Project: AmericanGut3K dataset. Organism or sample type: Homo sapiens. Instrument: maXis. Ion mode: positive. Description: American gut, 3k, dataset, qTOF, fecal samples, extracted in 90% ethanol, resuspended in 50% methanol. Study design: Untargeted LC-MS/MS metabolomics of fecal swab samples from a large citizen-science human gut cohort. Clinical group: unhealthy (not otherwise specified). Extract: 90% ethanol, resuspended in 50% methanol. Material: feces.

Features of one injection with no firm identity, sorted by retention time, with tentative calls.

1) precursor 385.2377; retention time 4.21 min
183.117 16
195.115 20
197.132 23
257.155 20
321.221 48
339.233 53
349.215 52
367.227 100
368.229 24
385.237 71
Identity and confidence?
Neutral losses: H2O to 367.227, 2 H2O to 349.215, CH2O2 + H2O to 321.221. Fragments: 349.215 C24H29O2+, 321.221 C23H29O+, 197.132 C15H17+. Composition C24H33O4+; not identified further.

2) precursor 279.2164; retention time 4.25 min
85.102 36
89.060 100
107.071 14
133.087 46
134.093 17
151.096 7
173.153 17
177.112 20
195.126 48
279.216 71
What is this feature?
By mass alone: 151.096 C6H15O4+.

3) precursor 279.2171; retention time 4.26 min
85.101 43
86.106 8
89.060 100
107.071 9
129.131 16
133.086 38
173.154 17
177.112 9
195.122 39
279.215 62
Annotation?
By mass alone: 85.101 C6H13+.

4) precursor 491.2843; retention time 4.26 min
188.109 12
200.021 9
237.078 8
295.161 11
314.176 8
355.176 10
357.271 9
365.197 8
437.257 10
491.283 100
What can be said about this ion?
Ion formula probably C22H44NaO10+. This ion alone may not settle the call.

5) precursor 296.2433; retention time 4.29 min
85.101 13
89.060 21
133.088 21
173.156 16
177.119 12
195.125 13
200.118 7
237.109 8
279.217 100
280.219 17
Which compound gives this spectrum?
Neutral losses: NH3 to 279.217. Ion formula probably C14H34NO5+. This ion alone may not settle the call.

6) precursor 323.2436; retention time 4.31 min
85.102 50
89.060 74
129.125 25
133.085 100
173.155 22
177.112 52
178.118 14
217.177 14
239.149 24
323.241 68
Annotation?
Ion C16H35O6+, likely [M+H]+ of C16H34O6; structure open. This scan alone may not settle the call.
Structure candidates for C16H34O6 [M+H]+, most likely first: 2-[2-[2-[2-(2-hexoxyethoxy)ethoxy]ethoxy]ethoxy]ethanol, CCCCCCOCCOCCOCCOCCOCCO: 14% | something else: 86%

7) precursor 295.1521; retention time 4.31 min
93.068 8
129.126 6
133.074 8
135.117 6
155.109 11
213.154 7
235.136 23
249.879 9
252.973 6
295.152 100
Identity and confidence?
Ion formula probably C14H24NaO5+. This scan alone may not settle the call.

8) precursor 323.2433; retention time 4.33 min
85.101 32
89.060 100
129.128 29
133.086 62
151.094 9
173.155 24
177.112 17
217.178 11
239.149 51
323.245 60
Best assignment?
By mass alone: 85.101 C6H13+.

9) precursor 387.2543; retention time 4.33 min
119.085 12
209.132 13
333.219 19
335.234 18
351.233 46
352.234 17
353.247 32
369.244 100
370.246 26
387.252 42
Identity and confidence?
Neutral losses: 2 H2O to 351.233. Composition C24H35O4+; not identified further. This scan alone may not settle the call.

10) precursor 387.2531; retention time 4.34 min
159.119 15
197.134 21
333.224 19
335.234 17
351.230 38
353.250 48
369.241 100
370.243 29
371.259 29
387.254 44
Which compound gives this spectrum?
Neutral losses: H2O to 369.241. Composition C24H35O4+; not identified further. This scan alone may not settle the call.

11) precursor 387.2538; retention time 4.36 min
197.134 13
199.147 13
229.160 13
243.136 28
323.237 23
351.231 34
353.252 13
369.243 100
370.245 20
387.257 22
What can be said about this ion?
Neutral losses: H2O to 369.243, 2 H2O to 351.231, CH2O2 + H2O to 323.237. Assigned ions: 351.231 C24H31O2+, 323.237 C23H31O+, 199.147 C15H19+. Ion C24H35O4+, likely [M+H]+ of C24H34O4; structure open.

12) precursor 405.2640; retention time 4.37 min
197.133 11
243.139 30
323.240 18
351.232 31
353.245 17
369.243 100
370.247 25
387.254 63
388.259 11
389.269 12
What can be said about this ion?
Neutral losses: H2O to 387.254, 3 H2O to 351.232. Fragments: 351.232 C24H31O2+, 197.133 C15H17+. Composition C24H37O5+; not identified further.

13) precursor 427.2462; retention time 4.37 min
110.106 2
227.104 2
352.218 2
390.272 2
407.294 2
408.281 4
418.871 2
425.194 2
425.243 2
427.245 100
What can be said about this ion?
Ion formula probably C24H36NaO5+. This scan alone may not settle the call.

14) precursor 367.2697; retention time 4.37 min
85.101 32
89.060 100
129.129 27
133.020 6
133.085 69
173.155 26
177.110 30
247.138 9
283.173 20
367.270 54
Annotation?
Ion C18H39O7+, likely [M+H]+ of C18H38O7; structure open. This scan alone may not settle the call.
Structure candidates for C18H38O7 [M+H]+, most likely first: CCCCCCOCCOCCOCCOCCOCCOCCO: 15% | CCC(CC)COCCOCCOCCOCCOCCOCCO: 7% | CCC(C)CCOCCOCCOCCOCCOCCOCCO: 5% | OCCCCCCCCOCCOCCOCCOCCOCCO: 3% | CC(C)(C)CCOCCOCCOCCOCCOCCOCCO: 3% | something else: 67%

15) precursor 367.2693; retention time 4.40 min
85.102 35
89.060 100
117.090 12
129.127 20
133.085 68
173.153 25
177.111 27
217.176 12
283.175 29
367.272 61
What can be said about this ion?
By mass alone: 173.153 C10H21O2+, 129.127 C8H17O+, 89.060 C4H9O2+. Often a marker: 89.060 (polyethylene glycol unit); isomers are possible.

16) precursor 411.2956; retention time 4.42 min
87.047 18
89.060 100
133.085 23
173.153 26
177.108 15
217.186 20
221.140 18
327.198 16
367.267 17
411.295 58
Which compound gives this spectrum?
Fragments: 173.153 C10H21O2+, 89.060 C4H9O2+. Ion formula probably C20H43O8+.

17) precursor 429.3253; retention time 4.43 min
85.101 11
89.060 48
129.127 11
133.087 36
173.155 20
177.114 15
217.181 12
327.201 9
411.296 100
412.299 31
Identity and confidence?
By mass alone: 129.127 C8H17O+, 89.060 C4H9O2+, 85.101 C6H13+. Often a marker: 89.060 (polyethylene glycol unit); isomers are possible.

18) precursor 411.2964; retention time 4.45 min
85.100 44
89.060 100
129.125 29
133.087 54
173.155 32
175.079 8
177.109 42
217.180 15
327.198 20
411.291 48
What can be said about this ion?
Ion formula probably C20H43O8+. This scan alone may not settle the call.

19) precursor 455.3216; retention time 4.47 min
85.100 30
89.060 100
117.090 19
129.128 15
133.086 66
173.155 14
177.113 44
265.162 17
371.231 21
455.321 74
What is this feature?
Main product ions: 89.060 C4H9O2+, 85.100 C6H13+. Ion formula probably C22H47O9+.

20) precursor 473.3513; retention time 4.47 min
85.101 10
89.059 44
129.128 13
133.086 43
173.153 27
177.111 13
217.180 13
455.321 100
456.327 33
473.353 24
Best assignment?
By mass alone: 173.153 C10H21O2+, 89.059 C4H9O2+, 85.101 C6H13+. Often a marker: 89.059 (polyethylene glycol unit); isomers are possible.

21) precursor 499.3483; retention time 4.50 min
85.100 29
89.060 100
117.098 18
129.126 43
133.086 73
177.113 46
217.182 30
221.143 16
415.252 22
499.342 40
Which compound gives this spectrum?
Ion formula probably C24H51O10+. Likely class: Organooxygen compounds.

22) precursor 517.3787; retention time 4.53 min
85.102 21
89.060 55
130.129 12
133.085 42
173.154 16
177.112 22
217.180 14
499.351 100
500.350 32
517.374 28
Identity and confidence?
Neutral losses: NH3 to 500.350. By mass alone: 173.154 C10H21O2+, 89.060 C4H9O2+. Often a marker: 89.060 (polyethylene glycol unit); isomers are possible.

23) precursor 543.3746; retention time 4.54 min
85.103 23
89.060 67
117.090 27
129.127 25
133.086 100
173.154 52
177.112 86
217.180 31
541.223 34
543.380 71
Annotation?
By mass alone: 173.154 C10H21O2+, 129.127 C8H17O+, 117.090 C6H13O2+.

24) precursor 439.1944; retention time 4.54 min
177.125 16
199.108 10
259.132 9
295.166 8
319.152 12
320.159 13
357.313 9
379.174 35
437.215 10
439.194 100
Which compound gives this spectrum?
Composition C20H32NaO9+; not identified further. This scan alone may not settle the call.

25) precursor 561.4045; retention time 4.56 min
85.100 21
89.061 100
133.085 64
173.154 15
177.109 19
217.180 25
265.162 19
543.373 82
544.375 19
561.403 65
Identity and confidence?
By mass alone: 173.154 C10H21O2+.

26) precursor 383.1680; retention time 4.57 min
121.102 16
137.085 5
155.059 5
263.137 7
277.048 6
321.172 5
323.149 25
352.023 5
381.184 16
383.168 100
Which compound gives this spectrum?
Ion formula probably C17H28NaO8+.

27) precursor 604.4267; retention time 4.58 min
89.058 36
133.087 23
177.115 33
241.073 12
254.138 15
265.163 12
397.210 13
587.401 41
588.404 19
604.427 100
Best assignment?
Ion formula probably C28H62NO12+.

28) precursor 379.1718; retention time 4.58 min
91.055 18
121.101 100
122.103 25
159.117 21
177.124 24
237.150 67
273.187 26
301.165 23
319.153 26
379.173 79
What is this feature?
Composition C18H28NaO7+; not identified further. This scan alone may not settle the call.

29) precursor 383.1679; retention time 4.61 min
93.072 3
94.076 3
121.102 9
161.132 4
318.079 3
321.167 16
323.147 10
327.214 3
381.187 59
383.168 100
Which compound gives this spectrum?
Neutral losses: C2H4O2 to 323.147. Main product ions: 321.167 C16H26NaO5+, 121.102 C9H13+. Ion C17H28NaO8+, likely [M+Na]+ of C17H28O8; structure open.

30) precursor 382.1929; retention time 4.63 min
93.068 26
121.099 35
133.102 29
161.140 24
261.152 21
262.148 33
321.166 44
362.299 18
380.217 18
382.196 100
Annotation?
Not annotated.
